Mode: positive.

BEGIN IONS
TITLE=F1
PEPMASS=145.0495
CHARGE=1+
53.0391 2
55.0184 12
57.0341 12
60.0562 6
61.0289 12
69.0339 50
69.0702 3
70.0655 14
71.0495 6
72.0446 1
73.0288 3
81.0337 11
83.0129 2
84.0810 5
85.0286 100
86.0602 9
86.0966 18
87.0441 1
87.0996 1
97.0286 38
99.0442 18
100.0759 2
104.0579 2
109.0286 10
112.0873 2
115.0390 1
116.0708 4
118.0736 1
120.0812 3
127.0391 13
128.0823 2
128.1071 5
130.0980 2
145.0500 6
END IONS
Mass differences fit H2O to 127.0391, CH2O2 to 99.0442, C2H4O2 to 85.0286, CH2O2 + H2O to 81.0337. Fragments with one fitting formula: 127.0391 C6H7O3+, 99.0442 C5H7O2+, 97.0286 C5H5O2+, 85.0286 C4H5O2+, 81.0337 C5H5O+, 71.0495 C4H7O+, 69.0339 C4H5O+, 61.0289 C2H5O2+, 57.0341 C3H5O+, 55.0184 C3H3O+. RT = 1.1 min

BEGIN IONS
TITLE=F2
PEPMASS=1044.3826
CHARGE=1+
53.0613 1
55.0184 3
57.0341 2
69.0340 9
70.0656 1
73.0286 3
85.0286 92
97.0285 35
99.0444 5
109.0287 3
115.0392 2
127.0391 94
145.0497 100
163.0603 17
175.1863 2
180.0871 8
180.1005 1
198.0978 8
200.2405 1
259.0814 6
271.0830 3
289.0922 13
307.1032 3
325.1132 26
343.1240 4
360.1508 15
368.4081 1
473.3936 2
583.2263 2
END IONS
Fragments with one fitting formula: 163.0603 C6H11O5+, 145.0497 C6H9O4+, 127.0391 C6H7O3+, 99.0444 C5H7O2+, 97.0285 C5H5O2+, 85.0286 C4H5O2+, 69.0340 C4H5O+. Often a marker: 163.0603 (hexose oxonium); isomers are possible. RT = 1.2 min

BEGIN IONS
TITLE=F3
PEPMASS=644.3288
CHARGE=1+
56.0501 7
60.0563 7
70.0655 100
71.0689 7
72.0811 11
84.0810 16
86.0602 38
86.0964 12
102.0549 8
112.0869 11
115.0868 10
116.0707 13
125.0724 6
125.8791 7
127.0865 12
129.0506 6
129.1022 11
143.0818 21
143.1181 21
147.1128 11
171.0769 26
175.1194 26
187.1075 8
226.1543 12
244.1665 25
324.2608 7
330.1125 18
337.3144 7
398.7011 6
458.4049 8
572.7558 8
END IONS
Fragments with one fitting formula: 171.0769 C7H11N2O3+, 147.1128 C6H15N2O2+, 143.1181 C7H15N2O+, 143.0818 C6H11N2O2+, 129.1022 C6H13N2O+, 127.0865 C6H11N2O+, 116.0707 C5H10NO2+, 115.0868 C5H11N2O+, 112.0869 C5H10N3+, 102.0549 C4H8NO2+, 86.0964 C5H12N+, 86.0602 C4H8NO+, 84.0810 C5H10N+, 72.0811 C4H10N+, 70.0655 C4H8N+, 56.0501 C3H6N+. Often a marker: 84.0810 (lysine or pipecolate immonium), 70.0655 (proline immonium); isomers are possible. RT = 1.5 min

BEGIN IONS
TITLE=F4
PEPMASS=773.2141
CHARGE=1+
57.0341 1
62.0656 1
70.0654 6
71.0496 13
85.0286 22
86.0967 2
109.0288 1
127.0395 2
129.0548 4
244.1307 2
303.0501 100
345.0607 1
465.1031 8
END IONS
Ion C33H41O21+, likely [M+H]+ of C33H40O21; structure open. Likely class: Flavonoids. RT = 4.9 min.
Peaks:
- 465.1031 = C21H21O12+
- 303.0501 = C15H11O7+
- 129.0548 = C6H9O3+
- 85.0286 = C4H5O2+
- 71.0496 = C4H7O+
Possible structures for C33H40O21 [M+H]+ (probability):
- CC1OC(OC2C(Oc3c(-c4ccc(O)c(O)c4)oc4cc(OC5OC(CO)C(O)C(O)C5O)cc(O)c4c3=O)OC(CO)C(O)C2O)C(O)C(O)C1O 8%
- CC1OC(OCC2OC(Oc3c(-c4ccc(O)cc4)oc4cc(O)c(OC5OC(CO)C(O)C(O)C5O)c(O)c4c3=O)C(O)C(O)C2O)C(O)C(O)C1O 4%
- CC1OC(OCC2OC(Oc3cc(O)c4c(=O)c(OC5OC(CO)C(O)C(O)C5O)c(-c5ccc(O)c(O)c5)oc4c3)C(O)C(O)C2O)C(O)C(O)C1O 3%
- none of these 85%

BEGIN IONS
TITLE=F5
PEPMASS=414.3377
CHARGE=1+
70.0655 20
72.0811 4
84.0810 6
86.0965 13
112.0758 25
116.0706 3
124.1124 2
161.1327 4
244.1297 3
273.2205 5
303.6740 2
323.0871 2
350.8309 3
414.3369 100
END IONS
Ion C27H44NO2+, likely [M+H]+ of C27H43NO2; structure open. Likely class: Steroids and steroid derivatives. RT = 6.2 min.
Peaks:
- 414.3369 = C27H44NO2+ (precursor)
- 161.1327 = C12H17+
- 124.1124 = C8H14N+
- 116.0706 = C5H10NO2+
- 112.0758 = C6H10NO+
- 86.0965 = C5H12N+
- 84.0810 = C5H10N+
- 72.0811 = C4H10N+
- 70.0655 = C4H8N+
Possible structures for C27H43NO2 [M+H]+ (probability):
- CC1CN=C(C(=O)C(C)C2CCC3C4CCC5CC(O)CCC5(C)C4CCC23C)C1 15%
- CC1CN=C(C(C)C2CCC3C4CCC5CC(O)CCC5(C)C4CCC23C)C(=O)C1 8%
- CC12CCC(O)CC1CCC1C2CCC2(C)C(C(=O)C=CN3CCCCC3)CCC12 6%
- CC1C=CC2(NC1)OC1CC3C4CCC5CC(O)CCC5(C)C4CCC3(C)C1C2C (in silico) 3%
- none of these 68%

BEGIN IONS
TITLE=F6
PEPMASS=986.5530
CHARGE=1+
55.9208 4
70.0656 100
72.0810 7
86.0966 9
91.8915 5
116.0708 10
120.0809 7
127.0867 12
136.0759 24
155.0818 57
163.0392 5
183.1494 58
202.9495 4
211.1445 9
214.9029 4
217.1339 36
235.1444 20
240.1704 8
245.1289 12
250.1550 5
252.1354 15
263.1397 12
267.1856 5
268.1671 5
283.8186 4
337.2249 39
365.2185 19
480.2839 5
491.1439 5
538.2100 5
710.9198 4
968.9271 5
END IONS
Fragments with one fitting formula: 155.0818 C7H11N2O2+, 136.0759 C8H10NO+, 127.0867 C6H11N2O+, 120.0809 C8H10N+, 116.0708 C5H10NO2+, 86.0966 C5H12N+, 72.0810 C4H10N+, 70.0656 C4H8N+. Often a marker: 136.0759 (tyrosine immonium), 70.0656 (proline immonium); isomers are possible. RT = 6.9 min

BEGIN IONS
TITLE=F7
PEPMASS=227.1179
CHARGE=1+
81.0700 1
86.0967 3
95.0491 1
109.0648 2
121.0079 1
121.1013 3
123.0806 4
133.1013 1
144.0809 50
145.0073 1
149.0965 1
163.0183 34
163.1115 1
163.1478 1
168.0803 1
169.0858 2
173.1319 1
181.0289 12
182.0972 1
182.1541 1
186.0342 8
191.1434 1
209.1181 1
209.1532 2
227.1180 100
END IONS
Tentative composition C14H15N2O+. RT = 8.3 min

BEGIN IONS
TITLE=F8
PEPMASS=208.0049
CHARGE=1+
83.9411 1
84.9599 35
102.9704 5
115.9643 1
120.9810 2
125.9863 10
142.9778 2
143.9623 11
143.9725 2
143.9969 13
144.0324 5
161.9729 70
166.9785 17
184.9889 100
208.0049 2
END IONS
Reads as inorganic or metal-containing ion. RT = 15.0 min

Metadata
Sample origin: Bacteroides thetaiotaomicron
Mass spectrometer: Q Exactive
Sample: method: C18 reverse phase, positive mode, Q Exactive; extract: C18 SPE, methanol-water (1:1); time: 0 h; treatment: Ketchup extract; strain: VPI-5482; medium: PSB
Study: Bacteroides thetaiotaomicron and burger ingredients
